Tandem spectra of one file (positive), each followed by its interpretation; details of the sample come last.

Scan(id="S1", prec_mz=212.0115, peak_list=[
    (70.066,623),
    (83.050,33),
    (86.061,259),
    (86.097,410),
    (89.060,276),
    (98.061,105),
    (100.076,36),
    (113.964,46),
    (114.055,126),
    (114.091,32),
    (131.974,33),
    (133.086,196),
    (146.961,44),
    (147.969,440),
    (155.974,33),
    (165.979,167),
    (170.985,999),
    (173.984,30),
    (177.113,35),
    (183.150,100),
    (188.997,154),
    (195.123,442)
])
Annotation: Likely metal adduct ion. (p = 0.66). Retention time: 129 s.

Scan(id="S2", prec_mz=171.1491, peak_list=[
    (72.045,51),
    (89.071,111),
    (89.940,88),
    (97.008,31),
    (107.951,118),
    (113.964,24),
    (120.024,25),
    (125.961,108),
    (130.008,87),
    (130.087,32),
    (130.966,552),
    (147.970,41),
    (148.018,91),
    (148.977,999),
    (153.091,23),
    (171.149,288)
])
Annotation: Tentative composition C9H19N2O+. Much of the strong signal is not assigned to this ion. Retention time: 135 s.

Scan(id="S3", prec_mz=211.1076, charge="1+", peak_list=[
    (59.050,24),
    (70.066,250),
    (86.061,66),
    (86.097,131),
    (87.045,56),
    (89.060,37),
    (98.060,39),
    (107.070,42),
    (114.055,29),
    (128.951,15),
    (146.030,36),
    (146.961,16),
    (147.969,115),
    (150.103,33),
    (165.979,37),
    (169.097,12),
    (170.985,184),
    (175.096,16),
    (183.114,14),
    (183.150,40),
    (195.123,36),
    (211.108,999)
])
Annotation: Ion C10H15N2O3+, likely [M+H]+ of C10H14N2O3; structure open. Likely class: Carboxylic acids and derivatives. (p = 0.75). Retention time: 135 s.
Ranked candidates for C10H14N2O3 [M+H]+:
Cyclic-Pro-hyp, O=C1C2CC(O)CN2C(=O)C2CCCN12: 20%
none of these: 80%
Peak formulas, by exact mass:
m/z 211.108 C10H15N2O3+ (precursor)
m/z 183.114 C9H15N2O2+
m/z 169.097 C8H13N2O2+
m/z 114.055 C5H8NO2+
m/z 107.070 C4H11O3+
m/z 98.060 C5H8NO+
m/z 89.060 C4H9O2+
m/z 87.045 C4H7O2+
m/z 86.097 C5H12N+
m/z 86.061 C4H8NO+
m/z 70.066 C4H8N+
m/z 59.050 C3H7O+

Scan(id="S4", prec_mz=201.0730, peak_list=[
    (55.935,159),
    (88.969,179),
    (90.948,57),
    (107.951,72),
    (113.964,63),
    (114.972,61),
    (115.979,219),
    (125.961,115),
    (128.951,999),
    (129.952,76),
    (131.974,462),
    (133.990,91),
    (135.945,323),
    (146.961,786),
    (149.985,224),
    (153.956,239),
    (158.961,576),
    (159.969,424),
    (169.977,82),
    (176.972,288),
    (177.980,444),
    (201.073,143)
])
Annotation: Likely inorganic or metal-containing ion. (p = 0.80). Retention time: 117 s.

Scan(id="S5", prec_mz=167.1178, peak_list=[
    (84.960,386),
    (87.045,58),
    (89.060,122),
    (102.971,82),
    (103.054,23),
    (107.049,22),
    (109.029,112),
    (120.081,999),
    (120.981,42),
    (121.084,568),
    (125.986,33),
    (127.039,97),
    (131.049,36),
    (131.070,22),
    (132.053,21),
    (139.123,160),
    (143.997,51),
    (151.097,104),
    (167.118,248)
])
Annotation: Ion C9H15N2O+, likely [M+H]+ of C9H14N2O; structure open. Retention time: 135 s.

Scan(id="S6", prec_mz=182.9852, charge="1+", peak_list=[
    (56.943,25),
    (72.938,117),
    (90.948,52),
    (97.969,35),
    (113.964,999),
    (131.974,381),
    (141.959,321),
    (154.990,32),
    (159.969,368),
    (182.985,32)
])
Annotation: Likely inorganic or metal-containing ion. (p = 0.80). Retention time: 136 s.

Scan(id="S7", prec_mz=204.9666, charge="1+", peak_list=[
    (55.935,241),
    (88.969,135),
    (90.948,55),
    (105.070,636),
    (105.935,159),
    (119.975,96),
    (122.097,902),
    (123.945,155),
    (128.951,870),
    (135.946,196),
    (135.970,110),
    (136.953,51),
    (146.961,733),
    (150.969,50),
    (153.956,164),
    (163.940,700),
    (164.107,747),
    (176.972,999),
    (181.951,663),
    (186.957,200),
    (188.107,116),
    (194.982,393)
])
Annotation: Probably not a sample metabolite as such: iron adduct ion, FeC4H7NO5+. (p = 0.95). Retention time: 120 s.

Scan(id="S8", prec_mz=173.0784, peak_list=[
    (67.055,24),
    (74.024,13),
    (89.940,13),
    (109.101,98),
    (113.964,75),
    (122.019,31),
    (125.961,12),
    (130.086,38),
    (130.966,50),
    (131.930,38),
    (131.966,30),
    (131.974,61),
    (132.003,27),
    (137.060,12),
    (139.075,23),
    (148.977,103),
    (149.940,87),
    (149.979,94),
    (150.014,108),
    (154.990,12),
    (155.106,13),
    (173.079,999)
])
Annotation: The ion is C6H14NaO4+. This ion alone may not settle the call. Retention time: 123 s.

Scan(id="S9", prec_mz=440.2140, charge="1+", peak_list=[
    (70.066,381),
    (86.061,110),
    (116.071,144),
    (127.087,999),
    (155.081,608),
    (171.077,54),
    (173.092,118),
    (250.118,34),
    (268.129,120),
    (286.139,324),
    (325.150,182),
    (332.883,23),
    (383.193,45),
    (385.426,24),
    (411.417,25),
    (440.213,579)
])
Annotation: Tentatively NCC(=O)N1CCCC1C(=O)N1CC(O)CC1C(=O)NCC(=O)N1CCCC1C(=O)O or a related isomer (C19H29N5O7, [M+H]+). (p = 0.53). Retention time: 123 s.
Ranked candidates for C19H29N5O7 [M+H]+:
NCC(=O)N1CCCC1C(=O)N1CC(O)CC1C(=O)NCC(=O)N1CCCC1C(=O)O: 41%
none of these: 59%
Peak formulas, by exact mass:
m/z 440.213 C19H30N5O7+ (precursor)
m/z 383.193 C17H27N4O6+
m/z 325.150 C14H21N4O5+
m/z 286.139 C12H20N3O5+
m/z 268.129 C12H18N3O4+
m/z 173.092 C7H13N2O3+
m/z 171.077 C7H11N2O3+
m/z 155.081 C7H11N2O2+
m/z 127.087 C6H11N2O+
m/z 116.071 C5H10NO2+
m/z 86.061 C4H8NO+
m/z 70.066 C4H8N+

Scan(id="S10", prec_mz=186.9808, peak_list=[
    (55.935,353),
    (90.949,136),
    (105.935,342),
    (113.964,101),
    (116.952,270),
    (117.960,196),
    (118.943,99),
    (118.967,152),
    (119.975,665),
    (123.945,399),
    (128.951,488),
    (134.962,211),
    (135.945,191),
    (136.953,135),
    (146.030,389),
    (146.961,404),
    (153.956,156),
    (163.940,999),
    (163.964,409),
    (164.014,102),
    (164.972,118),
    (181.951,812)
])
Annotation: Likely inorganic or metal-containing ion. (p = 0.80). Retention time: 116 s.

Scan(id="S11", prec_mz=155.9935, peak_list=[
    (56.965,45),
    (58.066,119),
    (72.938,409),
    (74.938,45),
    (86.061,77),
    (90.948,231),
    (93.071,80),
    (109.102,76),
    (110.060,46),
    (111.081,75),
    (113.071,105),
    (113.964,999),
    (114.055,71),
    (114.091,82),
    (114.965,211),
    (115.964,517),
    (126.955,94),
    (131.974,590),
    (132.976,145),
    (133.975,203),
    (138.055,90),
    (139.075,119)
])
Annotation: Formula: undetermined. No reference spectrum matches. Retention time: 119 s.

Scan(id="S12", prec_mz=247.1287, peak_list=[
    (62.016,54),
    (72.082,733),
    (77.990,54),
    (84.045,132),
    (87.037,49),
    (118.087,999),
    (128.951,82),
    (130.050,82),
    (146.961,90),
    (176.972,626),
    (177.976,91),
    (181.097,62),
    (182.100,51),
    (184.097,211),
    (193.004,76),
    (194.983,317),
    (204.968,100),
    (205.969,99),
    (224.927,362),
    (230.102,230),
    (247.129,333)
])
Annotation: Tentative composition C10H19N2O5+. The call may need more than this one scan. (p = 0.64). Retention time: 128 s.
Peak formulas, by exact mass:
m/z 247.129 C10H19N2O5+ (precursor)
m/z 230.102 C10H16NO5+
m/z 184.097 C9H14NO3+
m/z 181.097 C9H13N2O2+
m/z 130.050 C5H8NO3+
m/z 118.087 C5H12NO2+
m/z 84.045 C4H6NO+
m/z 72.082 C4H10N+

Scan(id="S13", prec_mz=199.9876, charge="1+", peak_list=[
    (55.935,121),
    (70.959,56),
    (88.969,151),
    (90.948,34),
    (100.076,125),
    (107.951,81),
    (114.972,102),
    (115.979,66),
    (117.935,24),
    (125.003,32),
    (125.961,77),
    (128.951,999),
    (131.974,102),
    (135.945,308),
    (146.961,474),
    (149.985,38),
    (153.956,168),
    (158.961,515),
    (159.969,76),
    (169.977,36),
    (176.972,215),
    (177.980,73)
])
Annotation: Likely inorganic or metal-containing ion. (p = 0.80). Retention time: 117 s.

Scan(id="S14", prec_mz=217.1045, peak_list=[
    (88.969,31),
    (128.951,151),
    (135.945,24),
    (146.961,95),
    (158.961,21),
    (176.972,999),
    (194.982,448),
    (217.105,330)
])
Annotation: Likely inorganic or metal-containing ion. (p = 0.80). Retention time: 128 s.

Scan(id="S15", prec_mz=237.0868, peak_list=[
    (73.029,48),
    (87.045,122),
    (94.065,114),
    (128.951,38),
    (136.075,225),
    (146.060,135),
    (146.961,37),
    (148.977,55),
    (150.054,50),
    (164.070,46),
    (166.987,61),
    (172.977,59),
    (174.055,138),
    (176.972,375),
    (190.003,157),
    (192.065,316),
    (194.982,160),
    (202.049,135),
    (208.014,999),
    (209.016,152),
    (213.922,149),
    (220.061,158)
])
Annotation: Tentative composition C11H13N2O4+. Much of the strong signal is not assigned to this ion. Retention time: 137 s.

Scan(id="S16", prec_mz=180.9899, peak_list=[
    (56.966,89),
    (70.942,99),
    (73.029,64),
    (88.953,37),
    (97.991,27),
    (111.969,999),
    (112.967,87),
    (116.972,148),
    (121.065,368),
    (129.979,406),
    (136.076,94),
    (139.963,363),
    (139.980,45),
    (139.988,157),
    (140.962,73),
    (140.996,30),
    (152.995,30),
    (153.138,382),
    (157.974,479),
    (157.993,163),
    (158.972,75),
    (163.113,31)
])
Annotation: Likely inorganic or metal-containing ion. (p = 0.80). Retention time: 118 s.

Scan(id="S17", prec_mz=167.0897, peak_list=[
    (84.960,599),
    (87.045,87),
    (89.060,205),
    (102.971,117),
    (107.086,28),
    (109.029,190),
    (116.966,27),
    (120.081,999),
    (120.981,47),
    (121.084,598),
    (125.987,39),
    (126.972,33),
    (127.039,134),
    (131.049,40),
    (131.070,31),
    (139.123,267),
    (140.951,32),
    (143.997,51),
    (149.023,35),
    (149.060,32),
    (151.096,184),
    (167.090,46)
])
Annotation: Losses from the precursor: CH2O2 to 121.084. Formula: undetermined. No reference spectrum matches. Retention time: 131 s.

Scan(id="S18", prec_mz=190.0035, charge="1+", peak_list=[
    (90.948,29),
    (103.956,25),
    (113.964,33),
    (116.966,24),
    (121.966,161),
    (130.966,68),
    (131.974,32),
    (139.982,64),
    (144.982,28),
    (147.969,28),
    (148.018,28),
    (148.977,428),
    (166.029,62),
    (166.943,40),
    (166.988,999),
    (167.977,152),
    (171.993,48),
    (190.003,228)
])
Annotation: Likely inorganic or metal-containing ion. (p = 0.80). Retention time: 117 s.

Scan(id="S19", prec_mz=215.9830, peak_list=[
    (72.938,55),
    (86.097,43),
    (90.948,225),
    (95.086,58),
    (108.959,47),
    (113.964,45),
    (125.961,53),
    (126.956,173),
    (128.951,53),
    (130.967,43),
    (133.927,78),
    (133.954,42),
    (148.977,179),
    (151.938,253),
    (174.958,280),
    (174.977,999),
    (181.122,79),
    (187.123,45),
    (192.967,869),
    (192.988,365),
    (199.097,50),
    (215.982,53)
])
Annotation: Likely inorganic or metal-containing ion. (p = 0.80). Retention time: 133 s.

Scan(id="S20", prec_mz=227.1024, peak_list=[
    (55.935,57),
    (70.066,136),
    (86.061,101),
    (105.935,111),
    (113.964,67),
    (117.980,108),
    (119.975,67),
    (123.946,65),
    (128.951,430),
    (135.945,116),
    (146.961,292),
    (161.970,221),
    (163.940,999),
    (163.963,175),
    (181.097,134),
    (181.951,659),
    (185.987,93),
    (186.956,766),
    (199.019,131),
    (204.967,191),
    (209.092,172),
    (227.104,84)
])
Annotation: Ion C10H15N2O4+, likely [M+H]+ of C10H14N2O4; structure open. Much of the strong signal is not assigned to this ion. Retention time: 135 s.

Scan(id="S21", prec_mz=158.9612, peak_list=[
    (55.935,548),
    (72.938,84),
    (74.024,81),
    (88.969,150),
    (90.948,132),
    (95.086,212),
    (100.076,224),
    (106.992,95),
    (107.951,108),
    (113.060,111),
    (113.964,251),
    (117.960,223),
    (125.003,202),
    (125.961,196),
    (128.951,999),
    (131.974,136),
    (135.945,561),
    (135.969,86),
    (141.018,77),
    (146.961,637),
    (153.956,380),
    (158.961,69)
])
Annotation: Likely inorganic or metal-containing ion. (p = 0.80). Retention time: 116 s.

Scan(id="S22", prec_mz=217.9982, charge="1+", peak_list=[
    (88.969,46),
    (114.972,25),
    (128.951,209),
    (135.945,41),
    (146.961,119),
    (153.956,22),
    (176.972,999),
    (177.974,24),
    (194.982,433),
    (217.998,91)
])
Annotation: Likely inorganic or metal-containing ion. (p = 0.80). Retention time: 134 s.

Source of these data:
Listed for the study as a whole: Maribacter ulvicola strain DSM 15366, Algoriphagus sp. PR1, Zobellia uliginosa, Labrenzia sp. 011
This injection: medium: marine broth; extract: SPE with methanol steps (20, 50, 100%)
Dataset: SPE extracts of four marine bacteria cultured in marine broth
